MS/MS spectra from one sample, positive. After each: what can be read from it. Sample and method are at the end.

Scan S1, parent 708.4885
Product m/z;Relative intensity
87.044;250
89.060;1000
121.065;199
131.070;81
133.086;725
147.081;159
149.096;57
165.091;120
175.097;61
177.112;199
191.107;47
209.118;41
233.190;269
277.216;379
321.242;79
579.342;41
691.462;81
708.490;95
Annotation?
[M+NH4]+ of C36H66O12; best candidate, uncertain: Octoxynol-11, CC(C)(C)CC(C)(C)c1ccc(OCCOCCOCCOCCOCCOCCOCCOCCOCCOCCOCCO)cc1. (p = 0.58). Eluted at 312 s.
Peak formulas, by exact mass: 87.044: C4H7O2+; 89.060: C4H9O2+; 121.065: C8H9O+; 131.070: C6H11O3+; 133.086: C6H13O3+; 147.081: C10H11O+; 149.096: C10H13O+; 165.091: C10H13O2+; 175.097: C8H15O4+; 177.112: C8H17O4+; 191.107: C12H15O2+; 209.118: C12H17O3+; 233.190: C16H25O+; 277.216: C18H29O2+; 321.242: C20H33O3+; 691.462: C36H67O12+ (loss of NH3); 708.490: precursor
Ranked candidates for C36H66O12 [M+NH4]+: Octoxynol-11, CC(C)(C)CC(C)(C)c1ccc(OCCOCCOCCOCCOCCOCCOCCOCCOCCOCCOCCO)cc1, p=0.58; CCCCCCCCc1ccc(OCCOCCOCCOCCOCCOCCOCCOCCOCCOCCOCCO)cc1, p=0.08; other, p=0.34

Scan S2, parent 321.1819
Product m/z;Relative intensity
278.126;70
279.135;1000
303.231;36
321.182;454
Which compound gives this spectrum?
Ion C18H21N6+, likely [M+H]+ of C18H20N6; structure open. This scan alone may not settle the call. (p = 0.72). Eluted at 293 s.
Peak formulas, by exact mass: 279.135: C15H15N6+ (loss of C3H6); 321.182: precursor

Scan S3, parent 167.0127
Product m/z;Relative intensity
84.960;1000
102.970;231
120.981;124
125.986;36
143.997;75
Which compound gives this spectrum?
Likely inorganic or metal-containing ion. (p = 0.80). Eluted at 277 s.

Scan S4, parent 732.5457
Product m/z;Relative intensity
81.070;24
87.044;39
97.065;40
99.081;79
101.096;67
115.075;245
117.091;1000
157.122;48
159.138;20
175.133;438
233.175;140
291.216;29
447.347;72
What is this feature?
Likely PPG (12), CC(O)COC(C)COC(C)COC(C)COC(C)COC(C)COC(C)COC(C)COC(C)COC(C)COC(C)COC(C)CO (C36H74O13, [M+NH4]+). Class: Organooxygen compounds. (p = 0.89). Eluted at 287 s.
Peak formulas, by exact mass: 97.065: C6H9O+; 99.081: C6H11O+; 101.096: C6H13O+; 115.075: C6H11O2+; 117.091: C6H13O2+; 157.122: C9H17O2+; 175.133: C9H19O3+; 233.175: C12H25O4+
Ranked candidates for C36H74O13 [M+NH4]+: PPG (12), CC(O)COC(C)COC(C)COC(C)COC(C)COC(C)COC(C)COC(C)COC(C)COC(C)COC(C)COC(C)CO, p=0.89; other, p=0.11

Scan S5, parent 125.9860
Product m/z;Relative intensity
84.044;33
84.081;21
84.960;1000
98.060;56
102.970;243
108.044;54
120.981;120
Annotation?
Reads as calcium adduct ion (CaC3H4NO2+). (p = 0.65). Eluted at 299 s.

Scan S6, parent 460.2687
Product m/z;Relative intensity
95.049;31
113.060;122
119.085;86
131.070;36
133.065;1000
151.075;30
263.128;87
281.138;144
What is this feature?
Ion formula probably C26H38NO6+. (p = 0.84). Eluted at 285 s.
Peak formulas, by exact mass: 113.060: C6H9O2+; 119.085: C9H11+; 133.065: C9H9O+; 263.128: C15H19O4+; 281.138: C15H21O5+

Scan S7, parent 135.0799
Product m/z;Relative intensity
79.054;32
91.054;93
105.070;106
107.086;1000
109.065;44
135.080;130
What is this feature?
Ion C9H11O+, likely [M+H]+ of C9H10O; structure open. (p = 0.88). Eluted at 273 s.
Peak formulas, by exact mass: 91.054: C7H7+ (loss of C2H4O); 105.070: C8H9+ (loss of CH2O); 107.086: C8H11+ (loss of CO); 109.065: C7H9O+ (loss of C2H2); 135.080: precursor
Ranked candidates for C9H10O [M+H]+: 3,4-Dimethylbenzaldehyde, Cc1ccc(C=O)cc1C, p=0.15; 2,4-Dimethylbenzaldehyde, Cc1ccc(C=O)c(C)c1, p=0.07; 3,5-Dimethylbenzaldehyde, Cc1cc(C)cc(C=O)c1, p=0.04; other, p=0.74

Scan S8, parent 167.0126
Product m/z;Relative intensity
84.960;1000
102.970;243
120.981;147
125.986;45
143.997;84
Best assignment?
Likely inorganic or metal-containing ion. (p = 0.80). Eluted at 302 s.

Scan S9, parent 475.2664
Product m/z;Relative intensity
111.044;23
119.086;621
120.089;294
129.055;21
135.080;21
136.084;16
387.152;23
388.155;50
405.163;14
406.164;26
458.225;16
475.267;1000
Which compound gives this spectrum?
Ion C25H40NaO7+, likely [M+Na]+ of C25H40O7; structure open. This ion alone may not settle the call. (p = 0.78). Eluted at 298 s.
Peak formulas, by exact mass: 119.086: C9H11+; 475.267: precursor

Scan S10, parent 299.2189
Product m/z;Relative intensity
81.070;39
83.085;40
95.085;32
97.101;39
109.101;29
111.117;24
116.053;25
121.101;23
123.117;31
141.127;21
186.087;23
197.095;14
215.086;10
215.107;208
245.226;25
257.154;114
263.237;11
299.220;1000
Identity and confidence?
By mass alone: 97.101 C7H13+, 95.085 C7H11+, 83.085 C6H11+, 81.070 C6H9+. Eluted at 313 s.

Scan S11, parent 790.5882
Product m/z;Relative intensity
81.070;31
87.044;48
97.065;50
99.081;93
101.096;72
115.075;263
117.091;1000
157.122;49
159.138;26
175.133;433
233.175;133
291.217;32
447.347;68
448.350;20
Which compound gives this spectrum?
Likely CC(O)COC(C)COC(C)COC(C)COC(C)COC(C)COC(C)COC(C)COC(C)COC(C)COC(C)COC(C)COC(C)CO (C39H80O14, [M+NH4]+). (p = 0.76). Eluted at 304 s.
Peak formulas, by exact mass: 87.044: C4H7O2+; 97.065: C6H9O+; 99.081: C6H11O+; 101.096: C6H13O+; 115.075: C6H11O2+; 117.091: C6H13O2+; 157.122: C9H17O2+; 175.133: C9H19O3+; 233.175: C12H25O4+
Ranked candidates for C39H80O14 [M+NH4]+: CC(O)COC(C)COC(C)COC(C)COC(C)COC(C)COC(C)COC(C)COC(C)COC(C)COC(C)COC(C)COC(C)CO, p=0.76; other, p=0.24

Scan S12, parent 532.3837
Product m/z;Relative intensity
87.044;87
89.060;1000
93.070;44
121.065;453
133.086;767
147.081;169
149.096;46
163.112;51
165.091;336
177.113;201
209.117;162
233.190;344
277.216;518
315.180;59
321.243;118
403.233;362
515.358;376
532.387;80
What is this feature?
Likely CC(C)(C)CC(C)(C)c1ccc(OCCOCCOCCOCCOCCOCCOCCO)cc1 (C28H50O8, [M+NH4]+). (p = 0.78). Eluted at 314 s.
Peak formulas, by exact mass: 87.044: C4H7O2+; 93.070: C7H9+; 121.065: C8H9O+; 147.081: C10H11O+; 149.096: C10H13O+; 163.112: C11H15O+; 165.091: C10H13O2+; 209.117: C12H17O3+; 233.190: C16H25O+ from *CCOc1ccc(C(C)(C)CC(C)(C)C)cc1; 277.216: C18H29O2+ from *CCOCCOc1ccc(C(C)(C)CC(C)(C)C)cc1; 315.180: C16H27O6+; 403.233: C20H35O8+ from *c1ccc(OCCOCCOCCOCCOCCOCCOCCO)cc1; 515.358: C28H51O8+ (loss of NH3); 532.387: precursor
Ranked candidates for C28H50O8 [M+NH4]+: CC(C)(C)CC(C)(C)c1ccc(OCCOCCOCCOCCOCCOCCOCCO)cc1, p=0.78; other, p=0.22

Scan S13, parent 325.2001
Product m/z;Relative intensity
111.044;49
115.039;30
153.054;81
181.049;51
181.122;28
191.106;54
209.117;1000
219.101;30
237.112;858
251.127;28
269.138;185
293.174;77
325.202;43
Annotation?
Ion C18H29O5+, likely [M+H]+ of C18H28O5; structure open. (p = 0.84). Eluted at 291 s.
Peak formulas, by exact mass: 111.044: C6H7O2+; 153.054: C8H9O3+; 181.049: C9H9O4+; 191.106: C12H15O2+; 209.117: C12H17O3+; 237.112: C13H17O4+ (loss of C5H12O); 269.138: C14H21O5+ (loss of C4H8); 293.174: C17H25O4+ (loss of CH4O); 325.202: precursor

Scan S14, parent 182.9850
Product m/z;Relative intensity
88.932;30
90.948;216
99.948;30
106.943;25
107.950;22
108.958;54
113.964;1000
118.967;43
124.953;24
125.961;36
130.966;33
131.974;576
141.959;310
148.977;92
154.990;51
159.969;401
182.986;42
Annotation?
Likely inorganic or metal-containing ion. (p = 0.80). Eluted at 312 s.

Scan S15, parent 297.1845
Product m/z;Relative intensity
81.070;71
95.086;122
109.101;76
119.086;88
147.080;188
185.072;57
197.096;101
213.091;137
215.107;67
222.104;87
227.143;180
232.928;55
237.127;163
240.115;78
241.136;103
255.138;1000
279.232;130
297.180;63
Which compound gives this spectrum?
Candidate ion formulas, none certain: C20H25O2+ (80% of fragment height). If C20H25O2+: assigned ions: 255.138 C17H19O2+, 237.127 C17H17O+, 227.143 C16H19O+, 215.107 C14H15O2+, 213.091 C14H13O2+, 197.096 C14H13O+, 147.080 C10H11O+, 119.086 C9H11+, 109.101 C8H13+, 95.086 C7H11+, 81.070 C6H9+. Mass differences fit C3H6 to 255.138. Eluted at 301 s.

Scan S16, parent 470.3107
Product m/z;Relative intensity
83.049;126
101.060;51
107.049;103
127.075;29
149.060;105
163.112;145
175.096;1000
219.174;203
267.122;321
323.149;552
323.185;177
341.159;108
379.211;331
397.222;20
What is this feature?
Ion C25H44NO7+, likely [M+NH4]+ of C25H40O7; structure open. (p = 0.84). Eluted at 298 s.
Peak formulas, by exact mass: 83.049: C5H7O+; 101.060: C5H9O2+; 107.049: C7H7O+; 149.060: C9H9O2+; 163.112: C11H15O+; 175.096: C8H15O4+; 219.174: C15H23O+; 267.122: C14H19O5+; 323.185: C18H27O5+; 341.159: C17H25O7+
Ranked candidates for C25H40O7 [M+NH4]+: CCC(=O)OCC(CO)(CO)COC(=O)CCc1cc(C(C)(C)C)c(O)c(C(C)(C)C)c1 (in silico), p=0.20; other, p=0.80

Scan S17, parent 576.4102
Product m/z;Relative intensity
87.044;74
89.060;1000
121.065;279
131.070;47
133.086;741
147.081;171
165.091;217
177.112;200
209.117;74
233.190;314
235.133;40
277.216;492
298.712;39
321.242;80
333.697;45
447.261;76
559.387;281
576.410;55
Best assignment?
[M+NH4]+ of C30H54O9; best candidate, uncertain: Anapoe-X-114, CC(C)(C)CC(C)(C)c1ccc(OCCOCCOCCOCCOCCOCCOCCOCCO)cc1. (p = 0.52). Eluted at 315 s.
Peak formulas, by exact mass: 87.044: C4H7O2+; 89.060: C4H9O2+; 121.065: C8H9O+; 131.070: C6H11O3+; 133.086: C6H13O3+; 147.081: C10H11O+; 165.091: C10H13O2+; 177.112: C8H17O4+; 209.117: C12H17O3+; 233.190: C16H25O+; 235.133: C14H19O3+; 277.216: C18H29O2+; 447.261: C22H39O9+; 576.410: precursor
Ranked candidates for C30H54O9 [M+NH4]+: Anapoe-X-114, CC(C)(C)CC(C)(C)c1ccc(OCCOCCOCCOCCOCCOCCOCCOCCO)cc1, p=0.52; CCCCCCCCc1ccc(OCCOCCOCCOCCOCCOCCOCCOCCO)cc1, p=0.11; other, p=0.37

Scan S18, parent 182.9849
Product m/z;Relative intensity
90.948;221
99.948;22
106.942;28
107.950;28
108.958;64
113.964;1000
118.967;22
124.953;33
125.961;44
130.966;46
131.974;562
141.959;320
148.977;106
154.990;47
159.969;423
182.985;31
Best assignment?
Reads as iron adduct ion (FeC5H7N2O2+). (p = 0.91). Eluted at 284 s.

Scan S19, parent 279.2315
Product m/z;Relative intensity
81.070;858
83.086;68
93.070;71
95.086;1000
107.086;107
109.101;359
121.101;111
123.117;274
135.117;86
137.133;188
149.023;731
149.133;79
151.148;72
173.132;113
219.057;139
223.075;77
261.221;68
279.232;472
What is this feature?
Composition C18H31O2+; not identified further. (p = 1.00). Eluted at 307 s.
Peak formulas, by exact mass: 81.070: C6H9+; 83.086: C6H11+; 93.070: C7H9+; 95.086: C7H11+; 107.086: C8H11+; 109.101: C8H13+; 121.101: C9H13+; 123.117: C9H15+; 135.117: C10H15+; 137.133: C10H17+; 149.133: C11H17+; 151.148: C11H19+; 261.221: C18H29O+ (loss of H2O); 279.232: precursor

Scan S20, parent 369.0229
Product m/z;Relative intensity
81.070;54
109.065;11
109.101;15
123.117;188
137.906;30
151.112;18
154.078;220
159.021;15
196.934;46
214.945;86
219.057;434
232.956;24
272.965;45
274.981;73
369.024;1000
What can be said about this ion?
Likely inorganic or metal-containing ion. This scan alone may not settle the call. (p = 0.78). Eluted at 281 s.

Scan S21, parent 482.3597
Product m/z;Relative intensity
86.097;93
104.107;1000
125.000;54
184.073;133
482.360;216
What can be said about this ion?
Probably LPC O-16:0, C24H52NO6P, as [M+H]+. (p = 0.84). Eluted at 309 s.
Peak formulas, by exact mass: 86.097: C5H12N+; 104.107: C5H14NO+; 125.000: C2H6O4P+; 184.073: C5H15NO4P+; 482.360: precursor

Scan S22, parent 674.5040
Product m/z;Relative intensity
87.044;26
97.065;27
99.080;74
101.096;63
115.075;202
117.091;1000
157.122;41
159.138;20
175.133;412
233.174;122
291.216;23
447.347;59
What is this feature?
Likely PPG (11), CC(O)COC(C)COC(C)COC(C)COC(C)COC(C)COC(C)COC(C)COC(C)COC(C)COC(C)CO (C33H68O12, [M+NH4]+). (p = 0.71). Eluted at 274 s.
Peak formulas, by exact mass: 99.080: C6H11O+; 101.096: C6H13O+; 115.075: C6H11O2+; 117.091: C6H13O2+; 157.122: C9H17O2+; 175.133: C9H19O3+; 233.174: C12H25O4+
Ranked candidates for C33H68O12 [M+NH4]+: PPG (11), CC(O)COC(C)COC(C)COC(C)COC(C)COC(C)COC(C)COC(C)COC(C)COC(C)COC(C)CO, p=0.71; other, p=0.29

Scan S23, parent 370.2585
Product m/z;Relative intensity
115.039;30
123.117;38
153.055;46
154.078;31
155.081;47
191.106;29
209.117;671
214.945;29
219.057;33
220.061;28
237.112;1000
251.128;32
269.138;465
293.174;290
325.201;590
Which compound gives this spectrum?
Ion formula probably C20H36NO5+. (p = 0.58). Eluted at 293 s.
Peak formulas, by exact mass: 153.055: C8H9O3+; 209.117: C12H17O3+; 269.138: C14H21O5+; 293.174: C17H25O4+ (loss of C3H11NO); 325.201: C18H29O5+ (loss of C2H7N)

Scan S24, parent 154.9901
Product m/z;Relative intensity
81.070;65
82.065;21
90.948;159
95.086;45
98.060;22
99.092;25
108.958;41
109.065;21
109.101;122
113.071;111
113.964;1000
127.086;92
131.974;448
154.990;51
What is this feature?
Likely inorganic or metal-containing ion. (p = 0.80). Eluted at 303 s.

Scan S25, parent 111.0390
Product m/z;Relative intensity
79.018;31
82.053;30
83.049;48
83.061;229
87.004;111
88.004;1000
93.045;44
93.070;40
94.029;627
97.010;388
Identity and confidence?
No confident match or formula. Eluted at 282 s.

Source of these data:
Species: Homo sapiens
Acquired on: Q Exactive
This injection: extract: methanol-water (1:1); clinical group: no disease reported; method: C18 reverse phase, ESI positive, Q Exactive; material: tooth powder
Project: phase2 1000 teeth
Keywords: Teeth, Stains
Repository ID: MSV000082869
